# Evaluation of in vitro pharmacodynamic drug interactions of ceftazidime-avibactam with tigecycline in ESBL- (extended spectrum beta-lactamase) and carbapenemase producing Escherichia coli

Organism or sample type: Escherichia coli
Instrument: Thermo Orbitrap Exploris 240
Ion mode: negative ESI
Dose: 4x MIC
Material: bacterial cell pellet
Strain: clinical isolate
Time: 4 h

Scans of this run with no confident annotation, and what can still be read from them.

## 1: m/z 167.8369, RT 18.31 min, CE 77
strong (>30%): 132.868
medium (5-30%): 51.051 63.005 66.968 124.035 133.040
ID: Likely inorganic or metal-containing ion. This scan alone may not settle the call.

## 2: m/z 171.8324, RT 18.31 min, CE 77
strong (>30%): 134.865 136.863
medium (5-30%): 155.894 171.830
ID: Likely inorganic or metal-containing ion. This scan alone may not settle the call.

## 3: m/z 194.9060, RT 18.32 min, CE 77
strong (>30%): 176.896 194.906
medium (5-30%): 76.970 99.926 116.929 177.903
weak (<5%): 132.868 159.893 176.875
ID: Likely inorganic or metal-containing ion.

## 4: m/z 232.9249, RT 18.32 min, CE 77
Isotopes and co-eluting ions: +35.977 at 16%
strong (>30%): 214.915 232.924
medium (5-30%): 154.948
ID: Likely inorganic or metal-containing ion. This scan alone may not settle the call.

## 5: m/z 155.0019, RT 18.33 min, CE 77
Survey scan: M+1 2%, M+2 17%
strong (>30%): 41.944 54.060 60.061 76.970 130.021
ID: Composition C3H7O5S-; not identified further. This scan alone may not settle the call.

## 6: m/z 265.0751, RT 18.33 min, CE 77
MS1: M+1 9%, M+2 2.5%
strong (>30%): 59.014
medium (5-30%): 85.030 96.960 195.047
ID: Composition C10H17O6S-; not identified further. This scan alone may not settle the call.
Peaks: 59.014: C2H3O2-; 85.030: C4H5O2-; 96.960: HO4S-

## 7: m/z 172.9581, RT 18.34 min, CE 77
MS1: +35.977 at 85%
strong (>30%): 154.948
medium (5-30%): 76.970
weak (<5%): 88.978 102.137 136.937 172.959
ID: Ion formula probably C2H5O5S2-. This scan alone may not settle the call.
Peaks: 76.970: CHO2S- (loss of CH4O3S); 154.948: C2H3O4S2- (loss of H2O); 172.959: C2H5O5S2- precursor

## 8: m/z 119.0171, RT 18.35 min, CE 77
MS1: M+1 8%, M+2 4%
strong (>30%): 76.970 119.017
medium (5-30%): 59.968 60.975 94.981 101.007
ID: Ion formula probably C4H7O2S-. Likely class: Sulfonyls.
Peaks: 60.975: CHOS- (loss of C3H6O); 76.970: CHO2S- (loss of C3H6); 101.007: C4H5OS- (loss of H2O); 119.017: C4H7O2S- precursor

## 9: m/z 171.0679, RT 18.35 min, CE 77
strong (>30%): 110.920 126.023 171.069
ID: Ion C9H7N4-, likely [M-H]- of C9H8N4; structure open. This scan alone may not settle the call. The spectrum may be mixed.

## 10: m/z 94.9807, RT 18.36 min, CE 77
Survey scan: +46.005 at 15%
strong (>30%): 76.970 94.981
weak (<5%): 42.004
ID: Ion CH3O3S-, likely [M-H]- of CH4O3S; structure open. This scan alone may not settle the call.
Peaks: 76.970: CHO2S- (loss of H2O); 94.981: CH3O3S- precursor
Structure candidates for CH4O3S [M-H]-, most likely first: Methanesulfonic acid, CS(=O)(=O)O, p=0.29; C=S(=O)(O)O, p=0.05; hydroxymethanesulfinic acid, O=S(O)CO, p=0.03; none of these, p=0.63

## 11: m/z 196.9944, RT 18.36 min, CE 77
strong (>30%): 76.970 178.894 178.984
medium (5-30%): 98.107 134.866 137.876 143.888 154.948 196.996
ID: Likely inorganic or metal-containing ion.

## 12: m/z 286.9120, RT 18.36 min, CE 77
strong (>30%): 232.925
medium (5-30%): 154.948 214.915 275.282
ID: Likely inorganic or metal-containing ion.

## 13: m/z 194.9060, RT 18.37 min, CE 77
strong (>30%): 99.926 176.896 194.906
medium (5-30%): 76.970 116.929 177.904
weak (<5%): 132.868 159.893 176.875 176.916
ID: Likely inorganic or metal-containing ion.

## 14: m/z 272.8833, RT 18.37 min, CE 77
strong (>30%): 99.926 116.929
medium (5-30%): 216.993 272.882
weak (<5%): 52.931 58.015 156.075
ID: Likely inorganic or metal-containing ion.

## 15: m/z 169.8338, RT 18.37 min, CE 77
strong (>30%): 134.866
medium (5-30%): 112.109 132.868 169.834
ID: Likely inorganic or metal-containing ion. This scan alone may not settle the call.

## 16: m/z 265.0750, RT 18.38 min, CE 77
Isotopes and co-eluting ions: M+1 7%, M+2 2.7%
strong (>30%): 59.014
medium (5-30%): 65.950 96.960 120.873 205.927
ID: Composition C10H17O6S-; not identified further. This scan alone may not settle the call.
Peaks: 59.014: C2H3O2-; 96.960: HO4S-

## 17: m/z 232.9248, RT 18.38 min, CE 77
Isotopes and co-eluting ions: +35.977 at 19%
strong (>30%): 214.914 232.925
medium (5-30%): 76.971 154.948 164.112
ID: Likely inorganic or metal-containing ion.

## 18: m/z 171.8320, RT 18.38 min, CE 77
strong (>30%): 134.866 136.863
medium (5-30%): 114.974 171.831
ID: Likely inorganic or metal-containing ion. This scan alone may not settle the call.

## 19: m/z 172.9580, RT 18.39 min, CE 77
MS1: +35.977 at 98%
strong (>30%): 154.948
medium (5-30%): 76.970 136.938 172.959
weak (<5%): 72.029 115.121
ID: Ion formula probably C2H5O5S2-. This scan alone may not settle the call.
Peaks: 76.970: CHO2S- (loss of CH4O3S); 136.938: C2HO3S2- (loss of 2 H2O); 154.948: C2H3O4S2- (loss of H2O); 172.959: C2H5O5S2- precursor

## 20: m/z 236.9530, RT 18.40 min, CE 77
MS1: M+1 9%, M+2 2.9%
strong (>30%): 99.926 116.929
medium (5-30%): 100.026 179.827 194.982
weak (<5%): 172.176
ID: Likely inorganic or metal-containing ion. This scan alone may not settle the call.

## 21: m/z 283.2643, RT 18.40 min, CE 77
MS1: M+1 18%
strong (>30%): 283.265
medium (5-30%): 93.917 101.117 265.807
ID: Ion formula probably C18H35O2-.

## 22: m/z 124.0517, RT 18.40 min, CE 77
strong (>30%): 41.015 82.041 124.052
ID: Ion C5H6N3O-, likely [M-H]- of C5H7N3O; structure open. This scan alone may not settle the call. The spectrum may be mixed.
Peaks: 82.041: C3H4N3- (loss of C2H2O); 124.052: C5H6N3O- precursor
